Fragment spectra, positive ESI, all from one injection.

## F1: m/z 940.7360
strong (>30%): 621.521 [C42H69O3+] 923.783 619.510 [C45H65N+•] 595.502
medium (5-30%): 645.505 647.565 [C44H73NO2+•] 337.264 643.498 905.877 335.256 311.235 923.093 623.473
weak (<5%): 597.617 [C39H81O3+] 317.205 361.227 267.267 315.260 269.317 669.575 285.312 635.581 639.577 637.528 359.263 593.493 627.579 287.225
Result: Tentative composition C61H98NO6+. Class: Glycerolipids. Observed at 25.6 min.

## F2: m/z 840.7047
strong (>30%): 823.705 [C53H93NO5+•] 545.453
medium (5-30%): 543.471 597.509 [C36H69O6+] 595.474 805.709
weak (<5%): 547.489 623.524 599.511 793.603 571.506 569.487 573.498 519.464 763.534 541.421 261.300 517.424 601.533 317.294
Result: Tentative composition C53H94NO6+. Class: Glycerolipids. This scan alone may not settle the call. Observed at 25.6 min.

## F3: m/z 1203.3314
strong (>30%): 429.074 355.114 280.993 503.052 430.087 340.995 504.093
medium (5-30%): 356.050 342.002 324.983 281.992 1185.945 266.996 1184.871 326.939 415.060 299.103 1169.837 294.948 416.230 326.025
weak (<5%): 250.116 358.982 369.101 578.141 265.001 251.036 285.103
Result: Reads as siloxane background ion. This scan alone may not settle the call. Observed at 25.7 min.

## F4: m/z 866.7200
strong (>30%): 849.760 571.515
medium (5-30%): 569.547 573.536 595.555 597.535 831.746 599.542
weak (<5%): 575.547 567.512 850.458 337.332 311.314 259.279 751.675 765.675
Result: Tentative composition C55H96NO6+. Observed at 25.8 min.

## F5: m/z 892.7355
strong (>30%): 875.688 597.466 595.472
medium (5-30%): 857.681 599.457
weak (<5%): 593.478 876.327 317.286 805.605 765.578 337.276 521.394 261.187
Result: Tentative composition C57H98NO6+. Much of the strong signal is not assigned to this ion. Observed at 25.8 min.

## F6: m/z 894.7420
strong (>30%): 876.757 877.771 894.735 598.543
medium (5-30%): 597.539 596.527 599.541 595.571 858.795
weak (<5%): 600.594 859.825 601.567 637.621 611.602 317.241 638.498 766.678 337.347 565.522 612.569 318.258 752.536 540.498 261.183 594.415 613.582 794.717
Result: Tentative composition C57H98NO6+. What was isolated is the M+2 isotope of that ion. Observed at 25.8 min.

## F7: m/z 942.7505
strong (>30%): 597.502 [C43H65O+] 925.756
medium (5-30%): 647.536 645.496 [C39H67NO6+•] 623.499 621.495 599.476
weak (<5%): 907.719 [C61H95O5+ (H2O + NH3 lost)] 337.304 595.596 311.258 598.212 293.210 335.271 649.515 317.268 571.552
Result: Tentative composition C61H100NO6+. Observed at 25.9 min.

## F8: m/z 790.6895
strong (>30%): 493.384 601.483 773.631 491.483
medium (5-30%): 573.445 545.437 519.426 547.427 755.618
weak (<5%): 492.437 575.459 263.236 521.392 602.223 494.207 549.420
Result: Tentative composition C49H92NO6+. Much of the strong signal is not assigned to this ion. Observed at 25.9 min.

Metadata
Organism: Homo sapiens
Study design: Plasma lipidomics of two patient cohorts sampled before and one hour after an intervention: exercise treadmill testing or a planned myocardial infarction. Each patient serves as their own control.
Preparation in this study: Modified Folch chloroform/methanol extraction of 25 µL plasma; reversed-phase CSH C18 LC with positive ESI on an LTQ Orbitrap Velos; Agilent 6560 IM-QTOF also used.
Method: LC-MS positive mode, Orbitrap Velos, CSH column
Material: plasma
Extract: modified Folch chloroform/methanol
Data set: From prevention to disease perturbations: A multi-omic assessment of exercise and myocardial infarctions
